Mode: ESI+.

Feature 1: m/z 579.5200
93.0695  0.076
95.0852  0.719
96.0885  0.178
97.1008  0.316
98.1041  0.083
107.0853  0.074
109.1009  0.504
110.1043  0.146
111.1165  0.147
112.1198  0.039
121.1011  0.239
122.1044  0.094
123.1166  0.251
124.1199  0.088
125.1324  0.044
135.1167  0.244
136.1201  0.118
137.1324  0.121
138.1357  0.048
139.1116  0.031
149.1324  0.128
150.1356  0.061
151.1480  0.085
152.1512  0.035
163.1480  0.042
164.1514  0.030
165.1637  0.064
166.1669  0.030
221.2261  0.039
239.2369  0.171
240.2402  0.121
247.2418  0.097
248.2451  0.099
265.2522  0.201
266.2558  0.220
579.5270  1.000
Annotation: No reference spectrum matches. Formula: undetermined. Fragments with one fitting formula: 165.1637 C12H21+, 163.1480 C12H19+, 151.1480 C11H19+, 149.1324 C11H17+, 137.1324 C10H17+, 135.1167 C10H15+, 125.1324 C9H17+, 123.1166 C9H15+, 121.1011 C9H13+, 111.1165 C8H15+, 109.1009 C8H13+, 107.0853 C8H11+, 97.1008 C7H13+, 95.0852 C7H11+, 93.0695 C7H9+. Observed at 1695 s.

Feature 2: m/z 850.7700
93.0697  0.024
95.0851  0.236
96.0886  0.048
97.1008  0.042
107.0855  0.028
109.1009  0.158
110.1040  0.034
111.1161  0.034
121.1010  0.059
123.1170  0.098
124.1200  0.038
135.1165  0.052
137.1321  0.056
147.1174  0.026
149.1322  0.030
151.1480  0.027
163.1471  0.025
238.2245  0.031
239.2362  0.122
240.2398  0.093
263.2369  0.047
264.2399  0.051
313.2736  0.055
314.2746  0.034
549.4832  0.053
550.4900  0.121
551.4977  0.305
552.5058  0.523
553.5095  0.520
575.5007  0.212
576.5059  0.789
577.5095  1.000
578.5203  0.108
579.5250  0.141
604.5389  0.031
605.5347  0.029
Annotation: Best ion formula, uncertain: C53H102NO6+. What was isolated is the M+2 isotope of that ion. Observed at 1670 s.

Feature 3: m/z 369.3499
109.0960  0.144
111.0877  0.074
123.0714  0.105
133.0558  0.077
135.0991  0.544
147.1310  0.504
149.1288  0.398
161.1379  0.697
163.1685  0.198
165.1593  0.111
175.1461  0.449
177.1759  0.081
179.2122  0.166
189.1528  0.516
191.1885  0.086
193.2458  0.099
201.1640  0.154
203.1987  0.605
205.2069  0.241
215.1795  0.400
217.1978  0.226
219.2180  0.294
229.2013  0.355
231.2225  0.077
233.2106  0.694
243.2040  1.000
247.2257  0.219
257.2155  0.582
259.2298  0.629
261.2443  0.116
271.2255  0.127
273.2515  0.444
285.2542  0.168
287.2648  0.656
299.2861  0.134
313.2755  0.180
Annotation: Best ion formula, uncertain: C27H45+. A better scan would help confirm this. Some main peaks are unassigned, so the spectrum may be mixed. Observed at 1695 s.

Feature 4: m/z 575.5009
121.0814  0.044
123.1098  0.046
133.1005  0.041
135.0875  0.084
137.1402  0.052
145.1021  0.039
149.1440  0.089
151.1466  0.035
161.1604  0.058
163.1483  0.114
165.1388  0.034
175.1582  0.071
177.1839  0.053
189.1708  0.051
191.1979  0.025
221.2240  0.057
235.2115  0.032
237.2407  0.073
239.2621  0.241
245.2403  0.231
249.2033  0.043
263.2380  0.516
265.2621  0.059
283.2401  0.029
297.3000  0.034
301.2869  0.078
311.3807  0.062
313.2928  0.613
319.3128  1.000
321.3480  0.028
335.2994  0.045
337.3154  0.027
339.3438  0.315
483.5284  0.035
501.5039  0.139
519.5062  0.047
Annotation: Composition C37H67O4+; not identified further. A better scan would help confirm this. Observed at 1673 s.

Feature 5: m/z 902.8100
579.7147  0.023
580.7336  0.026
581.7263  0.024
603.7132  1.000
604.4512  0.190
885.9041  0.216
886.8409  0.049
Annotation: Best ion formula, uncertain: C57H108NO6+. A better scan would help confirm this. Observed at 1687 s.

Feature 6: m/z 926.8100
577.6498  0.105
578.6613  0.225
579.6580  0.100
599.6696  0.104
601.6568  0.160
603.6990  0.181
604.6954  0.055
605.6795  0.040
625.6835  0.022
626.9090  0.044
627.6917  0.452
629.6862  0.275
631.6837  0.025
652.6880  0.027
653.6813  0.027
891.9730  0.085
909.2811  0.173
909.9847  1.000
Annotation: Best ion formula, uncertain: C59H108NO6+. A better scan would help confirm this. Observed at 1669 s.

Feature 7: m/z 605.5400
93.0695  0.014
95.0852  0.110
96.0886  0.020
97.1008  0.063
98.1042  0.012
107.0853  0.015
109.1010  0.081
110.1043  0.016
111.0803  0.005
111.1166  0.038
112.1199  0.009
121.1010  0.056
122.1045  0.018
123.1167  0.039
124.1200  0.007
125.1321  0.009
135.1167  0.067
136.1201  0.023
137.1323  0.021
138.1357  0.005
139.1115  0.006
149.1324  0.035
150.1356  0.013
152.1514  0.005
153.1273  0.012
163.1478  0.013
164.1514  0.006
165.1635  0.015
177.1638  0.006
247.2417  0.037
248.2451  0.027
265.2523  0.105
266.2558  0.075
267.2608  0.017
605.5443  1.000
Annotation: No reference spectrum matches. Formula candidates: C39H74O2P+ (score 0.84, explains 72%). If right, neutral C39H73O2P, [M+H]+. Fragments with one fitting formula: 165.1635 C12H21+, 163.1478 C12H19+, 153.1273 C10H17O+, 149.1324 C11H17+, 139.1115 C9H15O+, 137.1323 C10H17+, 135.1167 C10H15+, 125.1321 C9H17+, 123.1167 C9H15+, 121.1010 C9H13+, 111.1166 C8H15+, 109.1010 C8H13+, 107.0853 C8H11+, 97.1008 C7H13+, 95.0852 C7H11+, 93.0695 C7H9+. Observed at 1695 s.

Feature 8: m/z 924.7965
313.2435  0.048
577.5540  1.000 [C38H73O3+]
603.5633  0.182
605.5717  0.071
623.5426  0.050
625.5407  0.121 [C38H73O6+]
627.5634  0.041
651.6056  0.114 [C45H79O2+]
889.8228  0.027
907.8085  0.445
Annotation: Best ion formula, uncertain: C59H106NO6+. Observed at 1671 s.

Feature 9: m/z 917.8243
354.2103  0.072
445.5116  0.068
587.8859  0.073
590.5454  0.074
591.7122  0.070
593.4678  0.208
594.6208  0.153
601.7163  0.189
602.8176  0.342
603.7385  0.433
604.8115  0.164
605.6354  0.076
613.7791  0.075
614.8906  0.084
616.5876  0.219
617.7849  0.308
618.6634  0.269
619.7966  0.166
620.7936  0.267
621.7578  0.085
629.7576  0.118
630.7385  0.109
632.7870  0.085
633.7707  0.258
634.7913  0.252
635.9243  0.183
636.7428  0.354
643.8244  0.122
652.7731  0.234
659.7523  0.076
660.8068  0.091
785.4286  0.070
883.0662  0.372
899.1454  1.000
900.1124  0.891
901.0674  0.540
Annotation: Best ion formula, uncertain: C57H109N2O6+. A better scan would help confirm this. Observed at 1691 s.

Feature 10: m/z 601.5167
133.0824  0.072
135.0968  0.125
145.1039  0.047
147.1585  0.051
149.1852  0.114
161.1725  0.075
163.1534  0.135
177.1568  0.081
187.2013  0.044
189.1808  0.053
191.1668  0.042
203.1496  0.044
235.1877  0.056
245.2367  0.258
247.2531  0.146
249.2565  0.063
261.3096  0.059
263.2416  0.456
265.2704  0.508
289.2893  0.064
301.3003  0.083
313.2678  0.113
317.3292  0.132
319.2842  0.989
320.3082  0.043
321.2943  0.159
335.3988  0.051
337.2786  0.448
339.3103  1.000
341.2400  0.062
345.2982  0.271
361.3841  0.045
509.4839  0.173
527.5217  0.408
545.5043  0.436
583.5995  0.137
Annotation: Best ion formula, uncertain: C39H69O4+. Observed at 1675 s.

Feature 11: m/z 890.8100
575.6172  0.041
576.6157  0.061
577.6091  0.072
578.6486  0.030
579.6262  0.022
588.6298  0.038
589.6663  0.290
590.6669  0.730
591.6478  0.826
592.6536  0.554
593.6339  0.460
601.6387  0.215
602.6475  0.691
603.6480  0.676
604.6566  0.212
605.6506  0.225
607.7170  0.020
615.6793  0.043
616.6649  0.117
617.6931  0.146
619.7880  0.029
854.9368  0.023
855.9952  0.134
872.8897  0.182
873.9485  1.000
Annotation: Best ion formula, uncertain: C56H108NO6+. A better scan would help confirm this. Observed at 1681 s.

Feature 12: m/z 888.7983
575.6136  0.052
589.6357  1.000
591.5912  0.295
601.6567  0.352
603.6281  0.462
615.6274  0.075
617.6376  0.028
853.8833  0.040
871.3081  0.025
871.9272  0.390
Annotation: Best ion formula, uncertain: C56H106NO6+. Observed at 1677 s.

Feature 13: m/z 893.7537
95.0853  0.023 [C7H11+]
97.1009  0.011 [C7H13+]
109.1011  0.015 [C8H13+]
121.1012  0.012 [C9H13+]
123.1168  0.012 [C9H15+]
135.1168  0.012 [C10H15+]
262.2527  0.011
263.2369  0.012 [C18H31O+]
264.2684  0.142
265.2529  0.018 [C18H33O+]
303.2296  0.008 [C18H32NaO2+]
392.3892  0.011
575.5035  0.011 [C37H67O4+]
577.5195  0.008 [C37H69O4+]
587.5020  0.007
589.5195  0.108 [C38H69O4+]
590.5225  0.033
591.5352  0.090 [C38H71O4+]
592.5388  0.029
597.4847  0.013
601.5189  0.081 [C39H69O4+]
602.5225  0.026
603.5339  0.025 [C39H71O4+]
609.4879  0.009
611.5007  0.121
612.5044  0.039
613.5164  0.085
614.5203  0.026
614.6223  0.024
615.5341  0.017 [C40H71O4+]
623.5012  0.102 [C39H68NaO4+]
624.5043  0.034
625.5162  0.024
626.5192  0.009
637.5173  0.023 [C40H70NaO4+]
893.7572  1.000 [precursor]
Annotation: Composition C56H102NaO6+; not identified further. Class: Glycerolipids. Observed at 1683 s.

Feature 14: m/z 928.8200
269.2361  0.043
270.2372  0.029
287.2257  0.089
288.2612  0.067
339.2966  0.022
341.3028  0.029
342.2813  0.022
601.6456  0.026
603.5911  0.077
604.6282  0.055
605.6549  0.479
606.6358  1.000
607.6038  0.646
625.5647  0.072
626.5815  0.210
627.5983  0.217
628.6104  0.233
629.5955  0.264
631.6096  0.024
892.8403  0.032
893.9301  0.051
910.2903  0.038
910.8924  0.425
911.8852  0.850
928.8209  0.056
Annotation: Composition C59H108NO6+; not identified further. What was isolated is the M+2 isotope of that ion. Observed at 1689 s.

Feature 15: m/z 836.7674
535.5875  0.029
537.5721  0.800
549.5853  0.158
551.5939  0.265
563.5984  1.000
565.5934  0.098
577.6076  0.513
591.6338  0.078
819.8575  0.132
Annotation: Best ion formula, uncertain: C52H102NO6+. A better scan would help confirm this. Observed at 1679 s.

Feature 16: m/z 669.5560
95.0851  0.025
109.1010  0.028
135.1166  0.033
147.1168  0.055 [C11H15+]
149.1324  0.030
161.1323  0.055 [C12H17+]
175.1480  0.031
301.2135  1.000 [C18H30NaO2+]
302.2167  0.071
369.3511  0.138 [C27H45+]
669.5572  0.691 [precursor]
Annotation: Tentatively the lipid CE 18:3 (C45H74O2, [M+Na]+). Observed at 1683 s.

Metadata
Mass spectrometer: LTQ Velos ETD
Run type: pooled QC
Method: LC-MS/MS lipidomics, positive mode
Data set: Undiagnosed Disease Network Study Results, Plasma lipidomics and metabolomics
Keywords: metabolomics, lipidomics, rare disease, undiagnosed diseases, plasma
